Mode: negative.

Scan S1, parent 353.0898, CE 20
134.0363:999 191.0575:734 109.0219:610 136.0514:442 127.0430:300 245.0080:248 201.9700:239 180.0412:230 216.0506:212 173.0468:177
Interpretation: Composition C16H17O9-; not identified further. A better scan would help confirm this. Retention time: 0.5 min.

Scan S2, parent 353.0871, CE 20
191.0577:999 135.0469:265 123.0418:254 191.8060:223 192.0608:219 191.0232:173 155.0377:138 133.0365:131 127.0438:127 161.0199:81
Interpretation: Composition C16H17O9-; not identified further. A better scan would help confirm this. Some main peaks are unassigned, so the spectrum may be mixed. Retention time: 0.5 min.

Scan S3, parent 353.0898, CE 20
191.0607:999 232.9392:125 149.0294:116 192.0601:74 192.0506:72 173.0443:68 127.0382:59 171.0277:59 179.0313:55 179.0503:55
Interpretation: Composition C16H17O9-; not identified further. A better scan would help confirm this. Some main peaks are unassigned, so the spectrum may be mixed. Retention time: 0.5 min.

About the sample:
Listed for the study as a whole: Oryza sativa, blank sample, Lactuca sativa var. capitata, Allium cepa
Acquired on: Waters Xevo G2 Q-Tof
Sample metadata: organism: Houttuynia cordata; tissue: shoot system
Project: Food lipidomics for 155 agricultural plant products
